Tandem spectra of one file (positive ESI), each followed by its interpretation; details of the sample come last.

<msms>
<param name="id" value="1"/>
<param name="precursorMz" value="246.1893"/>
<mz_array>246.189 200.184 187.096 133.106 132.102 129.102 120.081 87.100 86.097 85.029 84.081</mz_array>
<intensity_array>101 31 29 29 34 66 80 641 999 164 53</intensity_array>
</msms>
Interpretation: Fragments with one fitting formula: 86.097 C5H12N+. Retention 171 s.

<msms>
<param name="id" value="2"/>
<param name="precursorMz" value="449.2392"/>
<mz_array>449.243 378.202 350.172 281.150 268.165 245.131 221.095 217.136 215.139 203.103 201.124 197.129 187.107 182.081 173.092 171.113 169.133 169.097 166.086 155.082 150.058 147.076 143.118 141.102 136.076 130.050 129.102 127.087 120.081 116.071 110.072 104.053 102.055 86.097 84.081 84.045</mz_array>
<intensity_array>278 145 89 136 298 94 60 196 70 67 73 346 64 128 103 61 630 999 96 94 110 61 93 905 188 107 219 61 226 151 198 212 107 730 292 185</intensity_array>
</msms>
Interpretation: Fragments with one fitting formula: 173.092 C7H13N2O3+, 171.113 C8H15N2O2+, 169.133 C9H17N2O+, 169.097 C8H13N2O2+, 155.082 C7H11N2O2+, 147.076 C5H11N2O3+, 143.118 C7H15N2O+, 141.102 C7H13N2O+, 136.076 C8H10NO+, 130.050 C5H8NO3+, 129.102 C6H13N2O+, 127.087 C6H11N2O+, 116.071 C5H10NO2+, 110.072 C5H8N3+, 102.055 C4H8NO2+, 86.097 C5H12N+. Tentative formulas, best first: C22H33N4O6+ (score 0.18, explains 79%). Retention 174 s.

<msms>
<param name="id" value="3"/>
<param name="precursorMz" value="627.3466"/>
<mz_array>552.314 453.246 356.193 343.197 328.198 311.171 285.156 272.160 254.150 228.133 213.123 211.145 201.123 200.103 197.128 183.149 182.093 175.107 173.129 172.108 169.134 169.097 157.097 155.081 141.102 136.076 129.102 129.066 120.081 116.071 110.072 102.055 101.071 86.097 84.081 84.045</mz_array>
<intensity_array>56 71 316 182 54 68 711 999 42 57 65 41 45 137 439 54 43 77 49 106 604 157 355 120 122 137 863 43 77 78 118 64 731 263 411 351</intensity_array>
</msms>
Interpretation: Fragments with one fitting formula: 172.108 C7H14N3O2+, 169.134 C9H17N2O+, 169.097 C8H13N2O2+, 157.097 C7H13N2O2+, 155.081 C7H11N2O2+, 141.102 C7H13N2O+, 136.076 C8H10NO+, 129.102 C6H13N2O+, 116.071 C5H10NO2+, 110.072 C5H8N3+, 102.055 C4H8NO2+, 101.071 C4H9N2O+, 86.097 C5H12N+. Retention 178 s.

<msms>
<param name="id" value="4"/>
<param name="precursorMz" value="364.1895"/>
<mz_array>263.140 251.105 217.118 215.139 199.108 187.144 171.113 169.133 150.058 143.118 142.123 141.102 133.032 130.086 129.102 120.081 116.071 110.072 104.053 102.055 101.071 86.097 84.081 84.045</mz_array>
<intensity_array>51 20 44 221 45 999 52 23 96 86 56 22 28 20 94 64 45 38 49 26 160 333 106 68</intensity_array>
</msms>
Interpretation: [M+H]+ of C15H29N3O5S; a weak lead is Leu-Thr-Met, CSCCC(NC(=O)C(NC(=O)C(N)CC(C)C)C(C)O)C(=O)O or something close to it. Likely class: Polypeptides. (p = 0.51). Retention 190 s.
Annotated peaks: 84.045: C4H6NO+ | 84.081: C5H10N+ | 86.097: C5H12N+ | 101.071: C4H9N2O+ | 104.053: C4H10NS+ | 116.071: C5H10NO2+ | 129.102: C6H13N2O+ | 142.123: C8H16NO+ | 143.118: C7H15N2O+ | 150.058: C5H12NO2S+ | 171.113: C8H15N2O2+ | 187.144: C9H19N2O2+ | 199.108: C9H15N2O3+ | 215.139: C10H19N2O3+ | 217.118: C9H17N2O4+

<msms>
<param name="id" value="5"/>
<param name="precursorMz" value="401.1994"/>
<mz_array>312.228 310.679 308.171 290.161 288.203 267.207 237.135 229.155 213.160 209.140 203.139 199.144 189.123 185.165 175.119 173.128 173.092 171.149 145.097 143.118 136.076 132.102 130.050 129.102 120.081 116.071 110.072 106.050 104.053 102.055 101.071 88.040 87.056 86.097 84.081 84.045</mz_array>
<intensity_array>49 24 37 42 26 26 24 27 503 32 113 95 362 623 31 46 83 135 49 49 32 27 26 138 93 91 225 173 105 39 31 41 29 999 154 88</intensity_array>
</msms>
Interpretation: Fragments with one fitting formula: 173.092 C7H13N2O3+, 171.149 C9H19N2O+, 129.102 C6H13N2O+, 116.071 C5H10NO2+, 110.072 C5H8N3+, 106.050 C3H8NO3+, 86.097 C5H12N+. Retention 196 s.

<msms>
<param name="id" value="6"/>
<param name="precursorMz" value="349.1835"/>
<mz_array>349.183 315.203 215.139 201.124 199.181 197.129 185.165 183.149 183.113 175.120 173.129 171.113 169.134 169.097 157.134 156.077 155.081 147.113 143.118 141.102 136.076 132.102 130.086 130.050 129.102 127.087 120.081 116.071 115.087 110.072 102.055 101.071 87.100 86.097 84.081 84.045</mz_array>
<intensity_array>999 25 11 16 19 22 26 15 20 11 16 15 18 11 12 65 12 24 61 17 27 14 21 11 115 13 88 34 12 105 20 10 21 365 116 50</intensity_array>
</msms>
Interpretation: Fragments with one fitting formula: 169.134 C9H17N2O+, 156.077 C6H10N3O2+, 147.113 C6H15N2O2+, 143.118 C7H15N2O+, 136.076 C8H10NO+, 130.086 C6H12NO2+, 129.102 C6H13N2O+, 116.071 C5H10NO2+, 110.072 C5H8N3+, 102.055 C4H8NO2+. Retention 201 s.

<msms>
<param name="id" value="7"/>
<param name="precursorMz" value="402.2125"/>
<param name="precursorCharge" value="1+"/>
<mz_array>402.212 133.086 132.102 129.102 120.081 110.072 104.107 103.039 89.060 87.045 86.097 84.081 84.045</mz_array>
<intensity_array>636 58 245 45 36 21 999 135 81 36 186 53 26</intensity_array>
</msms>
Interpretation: Ion C19H32NO8+, likely [M+H]+ of C19H31NO8; structure open. A better scan would help confirm this. (p = 0.74). Retention 211 s.
Chance of each structure for C19H31NO8 [M+H]+: CC1(C)CC(OC(=O)CCC(=O)O)CC(C)(C)N1CCOC(=O)CCC(=O)O (in silico) 0.16 | other 0.84
Annotated peaks: 84.081: C5H10N+ | 86.097: C5H12N+ | 89.060: C4H9O2+ | 103.039: C4H7O3+ | 104.107: C5H14NO+ | 132.102: C6H14NO2+ | 133.086: C6H13O3+ | 402.212: precursor

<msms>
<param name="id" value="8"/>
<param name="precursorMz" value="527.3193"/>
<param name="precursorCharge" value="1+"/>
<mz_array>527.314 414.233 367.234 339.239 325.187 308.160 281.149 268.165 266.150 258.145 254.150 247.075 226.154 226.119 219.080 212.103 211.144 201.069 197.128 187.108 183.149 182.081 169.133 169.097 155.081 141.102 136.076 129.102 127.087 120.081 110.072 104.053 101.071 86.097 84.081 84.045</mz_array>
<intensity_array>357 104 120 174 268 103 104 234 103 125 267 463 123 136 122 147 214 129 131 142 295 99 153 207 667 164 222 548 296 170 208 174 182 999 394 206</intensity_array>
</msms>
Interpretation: Fragments with one fitting formula: 169.133 C9H17N2O+, 169.097 C8H13N2O2+, 155.081 C7H11N2O2+, 141.102 C7H13N2O+, 136.076 C8H10NO+, 129.102 C6H13N2O+, 127.087 C6H11N2O+, 110.072 C5H8N3+, 101.071 C4H9N2O+, 86.097 C5H12N+. Retention 215 s.

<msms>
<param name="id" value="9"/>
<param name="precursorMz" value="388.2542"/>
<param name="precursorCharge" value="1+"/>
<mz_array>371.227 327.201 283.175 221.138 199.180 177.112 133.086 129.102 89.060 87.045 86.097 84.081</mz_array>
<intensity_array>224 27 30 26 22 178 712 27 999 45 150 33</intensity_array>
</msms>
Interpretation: Likely Octaethylene glycol, OCCOCCOCCOCCOCCOCCOCCOCCO (C16H34O9, [M+NH4]+). Likely class: Organooxygen compounds. (p = 0.89). Retention 216 s.
Chance of each structure for C16H34O9 [M+NH4]+: Octaethylene glycol, OCCOCCOCCOCCOCCOCCOCCOCCO 0.89 | other 0.11
Annotated peaks: 87.045: C4H7O2+ | 89.060: C4H9O2+ (*CCOCCO) | 133.086: C6H13O3+ (*CCOCCOCCO) | 177.112: C8H17O4+ (*CCOCCOCCOCCO) | 371.227: C16H35O9+ (NH3 lost)

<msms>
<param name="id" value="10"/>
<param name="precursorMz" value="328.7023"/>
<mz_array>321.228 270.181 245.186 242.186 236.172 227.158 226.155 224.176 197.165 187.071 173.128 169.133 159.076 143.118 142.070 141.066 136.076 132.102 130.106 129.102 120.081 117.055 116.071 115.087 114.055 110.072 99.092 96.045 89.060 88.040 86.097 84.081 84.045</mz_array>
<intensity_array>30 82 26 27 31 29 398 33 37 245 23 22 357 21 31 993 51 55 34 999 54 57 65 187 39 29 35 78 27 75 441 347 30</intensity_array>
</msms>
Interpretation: Fragments with one fitting formula: 117.055 C5H9O3+, 116.071 C5H10NO2+, 115.087 C5H11N2O+, 96.045 C5H6NO+, 88.040 C3H6NO2+, 86.097 C5H12N+, 84.081 C5H10N+. Retention 216 s.

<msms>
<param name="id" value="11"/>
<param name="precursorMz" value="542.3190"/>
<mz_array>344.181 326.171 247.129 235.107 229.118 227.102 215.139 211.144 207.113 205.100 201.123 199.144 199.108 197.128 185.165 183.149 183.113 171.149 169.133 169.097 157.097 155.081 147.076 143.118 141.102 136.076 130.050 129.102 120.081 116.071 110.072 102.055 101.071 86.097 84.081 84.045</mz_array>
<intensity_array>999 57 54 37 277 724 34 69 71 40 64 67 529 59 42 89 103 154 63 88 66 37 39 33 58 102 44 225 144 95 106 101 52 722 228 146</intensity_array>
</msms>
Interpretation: Ion C25H44N5O8+, likely [M+H]+ of C25H43N5O8; structure open. (p = 0.83). Retention 222 s.
Chance of each structure for C25H43N5O8 [M+H]+: CC(C)C(N)C(=O)NC(C(=O)N1CCCC1C(=O)NC(CCC(=O)O)C(=O)NC(C(=O)O)C(C)C)C(C)C (in silico) 0.10 | other 0.90
Annotated peaks: 84.045: C4H6NO+ | 84.081: C5H10N+ | 86.097: C5H12N+ | 101.071: C4H9N2O+ | 102.055: C4H8NO2+ | 110.072: C5H8N3+ | 116.071: C5H10NO2+ | 129.102: C6H13N2O+ | 130.050: C5H8NO3+ | 136.076: C8H10NO+ | 141.102: C7H13N2O+ | 157.097: C7H13N2O2+ | 169.097: C8H13N2O2+ | 169.133: C9H17N2O+ | 171.149: C9H19N2O+ | 183.113: C9H15N2O2+ | 183.149: C10H19N2O+ | 185.165: C10H21N2O+ | 197.128: C10H17N2O2+ | 199.108: C9H15N2O3+ | 199.144: C10H19N2O2+ | 201.123: C9H17N2O3+ | 205.100: C16H13+ | 207.113: C11H15N2O2+ | 211.144: C11H19N2O2+ | 227.102: C10H15N2O4+ | 229.118: C10H17N2O4+ | 247.129: C10H19N2O5+ | 326.171: C15H24N3O5+ | 344.181: C15H26N3O6+

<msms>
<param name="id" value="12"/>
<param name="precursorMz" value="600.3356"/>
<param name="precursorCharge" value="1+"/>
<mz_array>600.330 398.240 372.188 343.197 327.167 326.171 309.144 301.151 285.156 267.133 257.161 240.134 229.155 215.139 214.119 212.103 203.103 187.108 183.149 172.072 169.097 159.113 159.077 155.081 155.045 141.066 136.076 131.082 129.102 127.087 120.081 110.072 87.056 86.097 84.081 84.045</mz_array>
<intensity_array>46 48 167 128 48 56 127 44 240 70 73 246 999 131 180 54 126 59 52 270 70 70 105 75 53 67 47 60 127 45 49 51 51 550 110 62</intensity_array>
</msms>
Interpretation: Ion C26H46N7O9+, likely [M+H]+ of C26H45N7O9; structure open. (p = 0.82). Retention 223 s.
Annotated peaks: 84.045: C4H6NO+ | 84.081: C5H10N+ | 86.097: C5H12N+ | 87.056: C3H7N2O+ | 110.072: C5H8N3+ | 127.087: C6H11N2O+ | 129.102: C6H13N2O+ | 131.082: C5H11N2O2+ | 136.076: C8H10NO+ | 141.066: C6H9N2O2+ | 155.045: C6H7N2O3+ | 155.081: C7H11N2O2+ | 159.077: C6H11N2O3+ | 159.113: C7H15N2O2+ | 169.097: C8H13N2O2+ | 172.072: C6H10N3O3+ | 183.149: C10H19N2O+ | 187.108: C8H15N2O3+ | 203.103: C8H15N2O4+ | 212.103: C9H14N3O3+ | 214.119: C9H16N3O3+ | 215.139: C10H19N2O3+ | 229.155: C11H21N2O3+ | 240.134: C11H18N3O3+ | 257.161: C11H21N4O3+ | 285.156: C12H21N4O4+ | 301.151: C12H21N4O5+ | 309.144: C15H21N2O5+ | 326.171: C15H24N3O5+ | 327.167: C14H23N4O5+ | 372.188: C15H26N5O6+ | 398.240: C18H32N5O5+ | 600.330: precursor

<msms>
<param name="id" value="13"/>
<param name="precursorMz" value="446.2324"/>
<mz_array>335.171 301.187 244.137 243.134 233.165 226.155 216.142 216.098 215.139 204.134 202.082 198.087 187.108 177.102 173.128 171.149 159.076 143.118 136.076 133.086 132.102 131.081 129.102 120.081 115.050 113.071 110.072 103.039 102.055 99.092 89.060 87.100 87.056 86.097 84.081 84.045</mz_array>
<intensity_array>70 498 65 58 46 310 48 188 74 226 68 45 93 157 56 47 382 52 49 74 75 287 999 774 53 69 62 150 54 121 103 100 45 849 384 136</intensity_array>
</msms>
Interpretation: Fragments with one fitting formula: 173.128 C8H17N2O2+, 159.076 C6H11N2O3+, 143.118 C7H15N2O+, 133.086 C6H13O3+, 132.102 C6H14NO2+, 131.081 C5H11N2O2+, 129.102 C6H13N2O+, 115.050 C4H7N2O2+, 113.071 C5H9N2O+, 110.072 C5H8N3+, 103.039 C4H7O3+, 102.055 C4H8NO2+, 99.092 C5H11N2+, 89.060 C4H9O2+, 86.097 C5H12N+, 84.081 C5H10N+, 84.045 C4H6NO+. Retention 224 s.

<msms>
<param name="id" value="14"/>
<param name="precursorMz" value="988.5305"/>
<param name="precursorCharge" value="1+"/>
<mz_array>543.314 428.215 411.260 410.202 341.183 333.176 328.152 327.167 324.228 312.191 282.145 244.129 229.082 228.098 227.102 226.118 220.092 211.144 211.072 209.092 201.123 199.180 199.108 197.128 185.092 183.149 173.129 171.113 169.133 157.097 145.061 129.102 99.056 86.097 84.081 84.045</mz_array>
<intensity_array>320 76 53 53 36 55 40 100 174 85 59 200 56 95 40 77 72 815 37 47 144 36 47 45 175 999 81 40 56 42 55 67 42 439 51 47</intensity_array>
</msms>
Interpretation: Fragments with one fitting formula: 173.129 C8H17N2O2+, 169.133 C9H17N2O+, 145.061 C5H9N2O3+, 129.102 C6H13N2O+, 86.097 C5H12N+, 84.081 C5H10N+. Retention 229 s.

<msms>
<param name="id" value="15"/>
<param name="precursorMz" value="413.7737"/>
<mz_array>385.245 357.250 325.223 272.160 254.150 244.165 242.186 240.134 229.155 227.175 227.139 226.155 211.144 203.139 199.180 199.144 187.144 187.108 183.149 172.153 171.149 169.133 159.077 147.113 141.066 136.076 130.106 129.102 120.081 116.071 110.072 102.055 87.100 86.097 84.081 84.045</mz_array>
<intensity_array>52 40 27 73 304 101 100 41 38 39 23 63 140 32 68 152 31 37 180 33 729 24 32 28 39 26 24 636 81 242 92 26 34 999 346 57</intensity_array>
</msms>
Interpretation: Fragments with one fitting formula: 171.149 C9H19N2O+, 129.102 C6H13N2O+, 116.071 C5H10NO2+, 110.072 C5H8N3+, 86.097 C5H12N+, 84.081 C5H10N+, 84.045 C4H6NO+. Retention 229 s.

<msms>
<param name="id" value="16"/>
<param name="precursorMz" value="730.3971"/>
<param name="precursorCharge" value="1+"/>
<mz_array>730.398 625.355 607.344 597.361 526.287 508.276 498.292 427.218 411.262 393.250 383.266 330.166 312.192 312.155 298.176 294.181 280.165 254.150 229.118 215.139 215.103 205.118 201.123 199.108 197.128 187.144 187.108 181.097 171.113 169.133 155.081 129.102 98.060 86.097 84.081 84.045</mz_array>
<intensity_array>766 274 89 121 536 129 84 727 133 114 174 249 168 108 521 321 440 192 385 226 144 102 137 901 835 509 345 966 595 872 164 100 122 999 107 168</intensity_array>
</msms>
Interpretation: Ion C32H56N7O12+, likely [M+H]+ of C32H55N7O12; structure open. (p = 0.82). Retention 236 s.
Annotated peaks: 84.045: C4H6NO+ | 84.081: C5H10N+ | 86.097: C5H12N+ | 98.060: C5H8NO+ | 129.102: C6H13N2O+ | 155.081: C7H11N2O2+ | 169.133: C9H17N2O+ | 171.113: C8H15N2O2+ | 181.097: C9H13N2O2+ | 187.108: C8H15N2O3+ | 187.144: C9H19N2O2+ | 197.128: C10H17N2O2+ | 199.108: C9H15N2O3+ | 201.123: C9H17N2O3+ | 205.118: C8H17N2O4+ | 215.139: C10H19N2O3+ | 229.118: C10H17N2O4+ | 254.150: C12H20N3O3+ | 280.165: C14H22N3O3+ | 294.181: C15H24N3O3+ | 298.176: C14H24N3O4+ | 312.155: C14H22N3O5+ | 312.192: C15H26N3O4+ | 330.166: C14H24N3O6+ | 383.266: C19H35N4O4+ | 625.355: C29H49N6O9+ | 730.398: precursor

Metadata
Species named by the depositors: Lingulodinium
Acquired on: Q Exactive
Setting: coastal pier, red tide bloom
Method: positive mode
Material: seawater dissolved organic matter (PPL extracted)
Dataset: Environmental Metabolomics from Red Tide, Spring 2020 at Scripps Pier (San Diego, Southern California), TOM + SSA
